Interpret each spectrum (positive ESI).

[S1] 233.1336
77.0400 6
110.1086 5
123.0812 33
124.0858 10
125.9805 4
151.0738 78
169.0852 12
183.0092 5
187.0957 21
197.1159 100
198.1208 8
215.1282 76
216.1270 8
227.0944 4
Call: C11H21O5+; most likely C11H20O5 as [M+H]+. No structure assigned. Retention 3.2 min.
Fragment ions: 215.1282 = C11H19O4+ loss of H2O | 197.1159 = C11H17O3+ loss of 2 H2O | 187.0957 = C9H15O4+ loss of C2H6O | 169.0852 = C9H13O3+ loss of C2H8O2 | 123.0812 = C8H11O+ loss of C3H10O4 | 77.0400 = C6H5+ loss of C5H16O5

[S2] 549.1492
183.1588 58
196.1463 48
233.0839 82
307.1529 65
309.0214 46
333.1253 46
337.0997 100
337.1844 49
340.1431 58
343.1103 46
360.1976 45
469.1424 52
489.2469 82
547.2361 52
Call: [M+Na]+ of C24H30O13; a weak lead is COc1cc(C(=O)OCC2OC(Oc3cc(OC)c(OC)c(OC)c3)C(O)C(O)C2O)cc(OC)c1O or something close to it. Class: Tannins. This ion alone may not settle the call. Retention 3.4 min.
Fragment ions: 337.0997 = C9H21O13+ | 309.0214 = C11H10NaO9+

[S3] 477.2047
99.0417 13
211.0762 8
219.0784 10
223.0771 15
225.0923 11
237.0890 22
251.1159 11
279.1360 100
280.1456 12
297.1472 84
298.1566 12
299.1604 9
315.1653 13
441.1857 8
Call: Precursor loses C6H12O6 to 297.1472. Candidate ion formulas, none certain: C20H33N2O11+ 0.09. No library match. Retention 3.5 min.

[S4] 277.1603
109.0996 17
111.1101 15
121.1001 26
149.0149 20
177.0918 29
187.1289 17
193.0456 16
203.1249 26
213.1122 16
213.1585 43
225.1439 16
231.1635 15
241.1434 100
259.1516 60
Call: Precursor loses H2O to 259.1516, 2 H2O to 241.1434. No confident formula. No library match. Retention 3.5 min.

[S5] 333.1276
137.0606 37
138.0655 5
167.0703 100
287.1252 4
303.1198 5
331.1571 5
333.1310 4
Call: Best ion formula, uncertain: C18H21O6+. A better scan would help confirm this. Retention 3.6 min.
Fragment ions: 333.1310 = C18H21O6+ precursor | 167.0703 = C9H11O3+ loss of C9H10O3 | 137.0606 = C8H9O2+ loss of C10H12O4

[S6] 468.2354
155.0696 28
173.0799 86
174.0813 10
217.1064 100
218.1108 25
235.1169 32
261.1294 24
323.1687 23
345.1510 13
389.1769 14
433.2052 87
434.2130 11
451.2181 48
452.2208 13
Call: C20H38NO11+; most likely C20H34O11 as [M+NH4]+. No structure assigned. Class: Carboxylic acids and derivatives. Retention 3.6 min.
Fragment ions: 451.2181 = C20H35O11+ loss of NH3 | 433.2052 = C20H33O10+ loss of H2O + NH3 | 323.1687 = C14H27O8+ loss of C6H11NO3 | 235.1169 = C10H19O6+ | 217.1064 = C10H17O5+ | 173.0799 = C8H13O4+ | 155.0696 = C8H11O3+
Ranked candidates for C20H34O11 [M+NH4]+: 11% O=C(O)CCCCC(=O)OCCOCCOC(=O)CCCCC(=O)OCCOCCO (in silico) | 89% not listed

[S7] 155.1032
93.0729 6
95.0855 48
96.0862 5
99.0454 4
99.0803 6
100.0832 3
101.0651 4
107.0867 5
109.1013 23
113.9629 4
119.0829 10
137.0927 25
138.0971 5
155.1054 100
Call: Precursor loses 2 H2O to 119.0829. No confident formula. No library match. Retention 3.7 min.

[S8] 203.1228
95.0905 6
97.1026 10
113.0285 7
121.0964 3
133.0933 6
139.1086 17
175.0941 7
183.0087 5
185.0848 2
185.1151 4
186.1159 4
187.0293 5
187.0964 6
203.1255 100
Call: Precursor loses H2O to 185.1151, C2H4 to 175.0941, CH2O2 + H2O to 139.1086. Low-mass fragments fit 97.1026 C7H13+. No confident formula. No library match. Retention 3.7 min.

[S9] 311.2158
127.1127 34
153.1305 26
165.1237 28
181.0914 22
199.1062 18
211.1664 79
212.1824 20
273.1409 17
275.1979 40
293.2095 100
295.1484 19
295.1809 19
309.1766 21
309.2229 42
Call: Precursor loses H2O to 293.2095, 2 H2O to 275.1979. No confident formula. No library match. Retention 3.9 min.

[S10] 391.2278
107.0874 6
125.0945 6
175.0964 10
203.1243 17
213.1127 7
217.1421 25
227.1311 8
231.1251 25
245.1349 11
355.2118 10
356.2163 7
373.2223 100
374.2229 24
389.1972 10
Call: Best ion formula, uncertain: C19H35O8+. Retention 4.1 min.
Fragment ions: 373.2223 = C19H33O7+ loss of H2O | 355.2118 = C19H31O6+ loss of 2 H2O | 231.1251 = C11H19O5+ loss of C8H16O3 | 217.1421 = C11H21O4+ loss of C8H14O4 | 213.1127 = C11H17O4+ loss of C8H18O4 | 175.0964 = C8H15O4+ | 107.0874 = C8H11+

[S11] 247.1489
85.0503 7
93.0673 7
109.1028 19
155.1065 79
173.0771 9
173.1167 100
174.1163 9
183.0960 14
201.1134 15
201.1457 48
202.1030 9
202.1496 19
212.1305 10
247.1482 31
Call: Precursor loses CH2O2 to 201.1457. Low-mass fragments fit 109.1028 C8H13+. No confident formula. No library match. Retention 4.1 min.

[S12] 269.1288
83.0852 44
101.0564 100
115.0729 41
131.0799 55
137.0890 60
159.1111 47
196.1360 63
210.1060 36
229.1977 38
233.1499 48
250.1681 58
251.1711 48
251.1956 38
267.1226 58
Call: Precursor loses C5H8O4 to 137.0890. Low-mass fragments fit 83.0852 C6H11+. No confident formula. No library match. Retention 4.1 min.

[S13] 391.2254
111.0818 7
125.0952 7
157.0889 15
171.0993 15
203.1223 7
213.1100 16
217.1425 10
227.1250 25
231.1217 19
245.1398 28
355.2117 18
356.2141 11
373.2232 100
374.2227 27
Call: Best ion formula, uncertain: C19H35O8+. Retention 4.1 min.
Fragment ions: 373.2232 = C19H33O7+ loss of H2O | 355.2117 = C19H31O6+ loss of 2 H2O | 245.1398 = C12H21O5+ loss of C7H14O3 | 231.1217 = C11H19O5+ loss of C8H16O3 | 217.1425 = C11H21O4+ loss of C8H14O4 | 125.0952 = C8H13O+ | 111.0818 = C7H11O+

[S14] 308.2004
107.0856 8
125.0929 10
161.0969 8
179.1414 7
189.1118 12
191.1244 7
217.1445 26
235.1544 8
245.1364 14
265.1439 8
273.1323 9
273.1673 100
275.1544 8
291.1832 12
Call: Precursor loses H2O + NH3 to 273.1673. Candidate ion formulas, none certain: C18H30NOS+ 0.17. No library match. Retention 4.1 min.

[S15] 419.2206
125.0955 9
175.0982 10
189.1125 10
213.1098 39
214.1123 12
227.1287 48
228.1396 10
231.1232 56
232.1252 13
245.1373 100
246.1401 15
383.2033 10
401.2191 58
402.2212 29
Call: Best ion formula, uncertain: C20H35O9+. Retention 4.2 min.
Fragment ions: 401.2191 = C20H33O8+ loss of H2O | 245.1373 = C12H21O5+ loss of C8H14O4 | 231.1232 = C11H19O5+ loss of C9H16O4 | 227.1287 = C12H19O4+ loss of C8H16O5 | 189.1125 = C9H17O4+ | 175.0982 = C8H15O4+ | 125.0955 = C8H13O+

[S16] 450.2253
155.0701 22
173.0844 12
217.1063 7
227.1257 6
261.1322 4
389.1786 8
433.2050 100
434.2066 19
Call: Tentatively 1,4,7,14,17,20-hexaoxacyclohexacosane-8,13,21,26-tetrone, O=C1CCCCC(=O)OCCOCCOC(=O)CCCCC(=O)OCCOCCO1 (C20H32O10, [M+NH4]+). Retention 4.2 min.
Fragment ions: 433.2050 = C20H33O10+ loss of NH3 | 389.1786 = C18H29O9+ loss of C2H7NO | 261.1322 = C12H21O6+ loss of C8H15NO4 | 217.1063 = C10H17O5+ | 155.0701 = C8H11O3+
Ranked candidates for C20H32O10 [M+NH4]+: 50% 1,4,7,14,17,20-hexaoxacyclohexacosane-8,13,21,26-tetrone, O=C1CCCCC(=O)OCCOCCOC(=O)CCCCC(=O)OCCOCCO1 | 9% C1COC2COC3C(COC23)OCCOCCOC2COC3C(COC23)OCCO1 | 41% not listed

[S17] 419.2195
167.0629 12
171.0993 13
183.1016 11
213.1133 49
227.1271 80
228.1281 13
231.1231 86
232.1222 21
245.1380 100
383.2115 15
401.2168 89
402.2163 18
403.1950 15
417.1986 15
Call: Best ion formula, uncertain: C20H35O9+. Retention 4.2 min.
Fragment ions: 403.1950 = C19H31O9+ loss of CH4 | 401.2168 = C20H33O8+ loss of H2O | 245.1380 = C12H21O5+ loss of C8H14O4 | 231.1231 = C11H19O5+ loss of C9H16O4 | 227.1271 = C12H19O4+ loss of C8H16O5 | 213.1133 = C11H17O4+ | 183.1016 = C10H15O3+

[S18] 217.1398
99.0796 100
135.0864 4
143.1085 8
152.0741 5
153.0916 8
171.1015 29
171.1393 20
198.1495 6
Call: Best ion formula, uncertain: C11H21O4+. A better scan would help confirm this. Retention 4.2 min.
Fragment ions: 171.1393 = C10H19O2+ loss of CH2O2 | 171.1015 = C9H15O3+ loss of C2H6O | 153.0916 = C9H13O2+ loss of C2H8O2 | 143.1085 = C8H15O2+ loss of C3H6O2 | 99.0796 = C6H11O+ loss of C5H10O3
Ranked candidates for C11H20O4 [M+H]+: 43% azelaic acid monoethyl ester, CCOC(=O)CCCCCCCC(=O)O | 57% not listed

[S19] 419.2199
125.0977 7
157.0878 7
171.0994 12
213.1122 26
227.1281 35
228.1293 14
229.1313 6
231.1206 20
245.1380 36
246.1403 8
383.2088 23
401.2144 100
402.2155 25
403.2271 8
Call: Best ion formula, uncertain: C20H35O9+. Retention 4.3 min.
Fragment ions: 401.2144 = C20H33O8+ loss of H2O | 383.2088 = C20H31O7+ loss of 2 H2O | 245.1380 = C12H21O5+ loss of C8H14O4 | 227.1281 = C12H19O4+ loss of C8H16O5 | 213.1122 = C11H17O4+ | 157.0878 = C8H13O3+ | 125.0977 = C8H13O+

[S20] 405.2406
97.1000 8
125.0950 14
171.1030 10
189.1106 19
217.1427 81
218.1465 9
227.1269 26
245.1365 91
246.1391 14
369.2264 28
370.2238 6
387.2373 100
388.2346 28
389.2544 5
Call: Best ion formula, uncertain: C20H37O8+. Retention 4.3 min.
Fragment ions: 387.2373 = C20H35O7+ loss of H2O | 369.2264 = C20H33O6+ loss of 2 H2O | 245.1365 = C12H21O5+ loss of C8H16O3 | 227.1269 = C12H19O4+ loss of C8H18O4 | 217.1427 = C11H21O4+ loss of C9H16O4 | 189.1106 = C9H17O4+ | 171.1030 = C9H15O3+ | 125.0950 = C8H13O+ | 97.1000 = C7H13+

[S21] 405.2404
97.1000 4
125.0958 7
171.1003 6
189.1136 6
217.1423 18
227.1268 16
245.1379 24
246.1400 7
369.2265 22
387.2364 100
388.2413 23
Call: Best ion formula, uncertain: C20H37O8+. Retention 4.3 min.
Fragment ions: 387.2364 = C20H35O7+ loss of H2O | 369.2265 = C20H33O6+ loss of 2 H2O | 245.1379 = C12H21O5+ loss of C8H16O3 | 227.1268 = C12H19O4+ loss of C8H18O4 | 217.1423 = C11H21O4+ loss of C9H16O4 | 189.1136 = C9H17O4+ | 171.1003 = C9H15O3+ | 125.0958 = C8H13O+ | 97.1000 = C7H13+

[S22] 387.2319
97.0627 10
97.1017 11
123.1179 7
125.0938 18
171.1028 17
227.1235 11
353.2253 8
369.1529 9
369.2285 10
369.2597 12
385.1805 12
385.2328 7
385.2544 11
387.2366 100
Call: Best ion formula, uncertain: C20H35O7+. This ion alone may not settle the call. Retention 4.3 min.

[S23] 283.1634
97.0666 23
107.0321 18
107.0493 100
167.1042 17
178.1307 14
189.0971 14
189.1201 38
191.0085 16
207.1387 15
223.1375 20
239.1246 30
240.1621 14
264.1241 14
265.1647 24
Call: Precursor loses HNCO to 240.1621. Low-mass fragments fit 97.0666 C6H9O+. No confident formula. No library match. Retention 4.5 min.

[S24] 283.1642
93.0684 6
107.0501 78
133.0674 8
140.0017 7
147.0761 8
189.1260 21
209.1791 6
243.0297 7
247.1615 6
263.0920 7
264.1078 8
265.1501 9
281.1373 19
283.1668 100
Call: Candidate ion formulas, none certain: C14H23N2O4+ 0.38. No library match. Retention 4.5 min.

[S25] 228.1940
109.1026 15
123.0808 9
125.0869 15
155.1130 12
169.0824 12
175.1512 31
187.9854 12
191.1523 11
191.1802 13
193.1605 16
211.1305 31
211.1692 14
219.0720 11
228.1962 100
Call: Best ion formula, uncertain: C13H26NO2+. Retention 4.5 min.

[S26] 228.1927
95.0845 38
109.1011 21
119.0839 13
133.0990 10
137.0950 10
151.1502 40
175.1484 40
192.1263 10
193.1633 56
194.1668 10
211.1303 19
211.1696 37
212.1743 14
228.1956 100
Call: Ion formula C13H26NO2+; adduct and structure open. Retention 4.6 min.

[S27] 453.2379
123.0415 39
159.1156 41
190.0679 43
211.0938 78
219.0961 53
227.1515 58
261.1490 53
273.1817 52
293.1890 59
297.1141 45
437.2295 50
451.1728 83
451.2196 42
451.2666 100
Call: No confident formula. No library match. Retention 4.8 min.

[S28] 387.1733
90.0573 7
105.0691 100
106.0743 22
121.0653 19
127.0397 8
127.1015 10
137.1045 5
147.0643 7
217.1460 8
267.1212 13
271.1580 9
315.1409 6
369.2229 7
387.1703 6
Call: C22H27O6+; most likely C22H26O6 as [M+H]+. No structure assigned. A better scan would help confirm this. Retention 4.8 min.
Fragment ions: 315.1409 = C22H19O2+ loss of H8O4 | 267.1212 = C14H19O5+ loss of C8H8O | 217.1460 = C11H21O4+ loss of C11H6O2 | 147.0643 = C6H11O4+ | 127.0397 = C6H7O3+ | 121.0653 = C8H9O+ | 105.0691 = C8H9+
Ranked candidates for C22H26O6 [M+H]+: 41% Cc1ccc(C2OC3COC(c4ccc(C)cc4)OC3C(C(O)CO)O2)cc1 | 4% Cc1ccc(C2OCC(C3OC(c4ccc(C)cc4)OC3C(O)CO)O2)cc1 | 3% Cc1ccc(C2OCC(C(O)C(O)C3COC(c4ccc(C)cc4)O3)O2)cc1 | 52% not listed

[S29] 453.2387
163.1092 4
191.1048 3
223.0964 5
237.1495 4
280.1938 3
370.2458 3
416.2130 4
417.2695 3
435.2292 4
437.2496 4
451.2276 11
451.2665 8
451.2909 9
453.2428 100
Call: Precursor loses H2O to 435.2292, HCl to 417.2695. No confident formula. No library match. Retention 4.9 min.

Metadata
Sample origin: Mus musculus
Instrument: maXis
Preparation in this study: Mouse samples and SA113 culture extracts (EtOAc/CHCl3 or MeOH) analysed by LC-MS on a maXis qTOF instrument.
Sample: group: G2
Project: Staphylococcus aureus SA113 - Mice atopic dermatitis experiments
Keywords: atopic dermatitis, Staphylococcus aureus
